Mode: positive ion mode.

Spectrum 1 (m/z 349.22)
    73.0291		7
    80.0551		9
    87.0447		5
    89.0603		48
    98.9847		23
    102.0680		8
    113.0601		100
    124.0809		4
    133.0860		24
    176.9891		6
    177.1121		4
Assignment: Fragments with one fitting formula: 113.0601 C6H9O2+, 89.0603 C4H9O2+, 87.0447 C4H7O2+, 73.0291 C3H5O2+. Elutes at 5.0 min.

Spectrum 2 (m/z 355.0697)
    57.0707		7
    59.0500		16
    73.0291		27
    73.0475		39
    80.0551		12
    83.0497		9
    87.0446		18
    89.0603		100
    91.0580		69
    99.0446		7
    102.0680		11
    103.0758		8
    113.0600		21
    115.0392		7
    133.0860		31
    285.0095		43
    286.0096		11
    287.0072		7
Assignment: Fragments with one fitting formula: 115.0392 C5H7O3+, 113.0600 C6H9O2+, 103.0758 C5H11O2+, 99.0446 C5H7O2+, 89.0603 C4H9O2+, 87.0446 C4H7O2+, 83.0497 C5H7O+, 73.0291 C3H5O2+, 59.0500 C3H7O+, 57.0707 C4H9+. Elutes at 5.0 min.

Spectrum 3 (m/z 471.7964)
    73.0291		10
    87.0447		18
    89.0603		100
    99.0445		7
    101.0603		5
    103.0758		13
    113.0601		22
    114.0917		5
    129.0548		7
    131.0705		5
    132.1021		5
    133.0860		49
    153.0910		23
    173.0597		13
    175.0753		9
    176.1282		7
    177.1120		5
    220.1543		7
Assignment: Fragments with one fitting formula: 113.0601 C6H9O2+, 103.0758 C5H11O2+, 101.0603 C5H9O2+, 99.0445 C5H7O2+, 89.0603 C4H9O2+, 87.0447 C4H7O2+, 73.0291 C3H5O2+. Elutes at 5.1 min.

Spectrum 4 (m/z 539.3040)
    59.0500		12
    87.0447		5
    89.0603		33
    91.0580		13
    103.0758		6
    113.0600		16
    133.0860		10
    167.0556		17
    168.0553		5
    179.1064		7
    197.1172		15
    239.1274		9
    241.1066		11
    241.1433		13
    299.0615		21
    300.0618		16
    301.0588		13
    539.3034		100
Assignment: Fragments with one fitting formula: 113.0600 C6H9O2+, 103.0758 C5H11O2+, 89.0603 C4H9O2+, 87.0447 C4H7O2+, 59.0500 C3H7O+. Elutes at 5.0 min.

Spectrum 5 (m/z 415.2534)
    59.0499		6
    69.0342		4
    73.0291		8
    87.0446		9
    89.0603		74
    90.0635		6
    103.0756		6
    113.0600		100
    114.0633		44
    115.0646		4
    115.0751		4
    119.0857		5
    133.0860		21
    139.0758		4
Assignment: Fragments with one fitting formula: 113.0600 C6H9O2+, 103.0756 C5H11O2+, 89.0603 C4H9O2+, 87.0446 C4H7O2+, 73.0291 C3H5O2+, 59.0499 C3H7O+. Elutes at 5.0 min.

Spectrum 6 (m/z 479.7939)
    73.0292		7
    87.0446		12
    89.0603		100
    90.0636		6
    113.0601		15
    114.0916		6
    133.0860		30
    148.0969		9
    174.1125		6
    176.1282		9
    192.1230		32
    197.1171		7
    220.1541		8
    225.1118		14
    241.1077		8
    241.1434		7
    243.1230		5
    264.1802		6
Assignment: Fragments with one fitting formula: 148.0969 C6H14NO3+, 114.0916 C6H12NO+, 113.0601 C6H9O2+, 89.0603 C4H9O2+, 87.0446 C4H7O2+, 73.0292 C3H5O2+. Elutes at 5.1 min.

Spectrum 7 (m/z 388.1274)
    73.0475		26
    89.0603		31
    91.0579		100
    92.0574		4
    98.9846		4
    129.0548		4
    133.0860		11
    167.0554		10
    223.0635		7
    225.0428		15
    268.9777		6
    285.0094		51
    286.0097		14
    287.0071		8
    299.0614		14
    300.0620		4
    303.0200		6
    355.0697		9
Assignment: Reads as siloxane background ion. Estimated probability 0.95. Elutes at 5.0 min.

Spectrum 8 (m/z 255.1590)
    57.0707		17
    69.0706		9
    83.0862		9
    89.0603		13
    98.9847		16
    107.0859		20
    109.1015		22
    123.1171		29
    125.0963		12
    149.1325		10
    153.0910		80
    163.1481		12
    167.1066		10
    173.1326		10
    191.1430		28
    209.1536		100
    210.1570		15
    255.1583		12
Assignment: Fragments with one fitting formula: 163.1481 C12H19+, 149.1325 C11H17+, 123.1171 C9H15+, 109.1015 C8H13+, 107.0859 C8H11+, 89.0603 C4H9O2+, 83.0862 C6H11+, 69.0706 C5H9+, 57.0707 C4H9+. Elutes at 5.0 min.

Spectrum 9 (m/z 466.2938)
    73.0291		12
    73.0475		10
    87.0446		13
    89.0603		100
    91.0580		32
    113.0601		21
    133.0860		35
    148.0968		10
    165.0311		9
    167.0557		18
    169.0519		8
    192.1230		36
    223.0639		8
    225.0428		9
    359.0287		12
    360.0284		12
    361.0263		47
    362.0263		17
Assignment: Fragments with one fitting formula: 148.0968 C6H14NO3+, 113.0601 C6H9O2+, 89.0603 C4H9O2+, 87.0446 C4H7O2+, 73.0291 C3H5O2+. Elutes at 5.0 min.

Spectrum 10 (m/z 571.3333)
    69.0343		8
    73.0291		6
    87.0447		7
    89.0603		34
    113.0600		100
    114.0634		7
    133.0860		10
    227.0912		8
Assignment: Fragments with one fitting formula: 113.0600 C6H9O2+, 89.0603 C4H9O2+, 87.0447 C4H7O2+, 73.0291 C3H5O2+, 69.0343 C4H5O+. Elutes at 5.0 min.

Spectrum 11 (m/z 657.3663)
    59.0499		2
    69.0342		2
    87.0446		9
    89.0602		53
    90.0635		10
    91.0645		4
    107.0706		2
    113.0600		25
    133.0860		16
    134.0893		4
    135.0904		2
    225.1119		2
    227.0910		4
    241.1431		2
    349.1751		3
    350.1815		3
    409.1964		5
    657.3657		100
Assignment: Fragments with one fitting formula: 113.0600 C6H9O2+, 89.0602 C4H9O2+, 87.0446 C4H7O2+. Elutes at 5.0 min.

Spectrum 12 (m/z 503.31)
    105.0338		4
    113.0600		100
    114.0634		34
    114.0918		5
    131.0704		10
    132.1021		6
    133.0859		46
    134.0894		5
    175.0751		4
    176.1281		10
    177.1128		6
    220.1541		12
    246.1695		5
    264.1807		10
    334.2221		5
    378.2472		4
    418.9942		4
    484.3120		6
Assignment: Fragments with one fitting formula: 114.0918 C6H12NO+, 113.0600 C6H9O2+. Elutes at 5.1 min.

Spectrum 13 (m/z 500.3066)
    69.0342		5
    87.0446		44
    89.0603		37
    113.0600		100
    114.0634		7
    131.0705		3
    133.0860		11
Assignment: Fragments with one fitting formula: 113.0600 C6H9O2+, 89.0603 C4H9O2+, 87.0446 C4H7O2+. Elutes at 5.0 min.

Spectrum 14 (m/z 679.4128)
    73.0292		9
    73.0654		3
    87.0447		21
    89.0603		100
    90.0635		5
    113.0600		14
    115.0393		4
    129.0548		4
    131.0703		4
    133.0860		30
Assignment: Fragments with one fitting formula: 113.0600 C6H9O2+, 89.0603 C4H9O2+, 87.0447 C4H7O2+, 73.0292 C3H5O2+. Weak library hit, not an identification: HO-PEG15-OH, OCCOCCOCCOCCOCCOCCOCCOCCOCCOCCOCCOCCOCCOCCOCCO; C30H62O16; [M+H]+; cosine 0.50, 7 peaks. Elutes at 5.1 min.

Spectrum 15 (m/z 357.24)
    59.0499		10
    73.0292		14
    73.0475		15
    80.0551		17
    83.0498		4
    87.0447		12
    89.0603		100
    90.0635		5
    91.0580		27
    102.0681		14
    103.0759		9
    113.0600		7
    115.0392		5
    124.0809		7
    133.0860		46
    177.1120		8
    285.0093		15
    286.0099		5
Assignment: Fragments with one fitting formula: 113.0600 C6H9O2+, 103.0759 C5H11O2+, 89.0603 C4H9O2+, 87.0447 C4H7O2+, 73.0292 C3H5O2+, 59.0499 C3H7O+. Elutes at 5.0 min.

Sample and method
Sample origin: Theonella swinhoei
Acquired on: Q Exactive
Preparation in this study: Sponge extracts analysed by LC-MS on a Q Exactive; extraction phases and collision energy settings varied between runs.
Study design: Extracts of Theonella swinhoei (white chemotype) sponges from Israel and Japan were analysed by LC-MS to study production of theonellamide peptides. Runs cover whole sponge, separated cell fractions and different extraction or acquisition settings.
Dataset: Theonella swinhoei (white chemotype)
Repository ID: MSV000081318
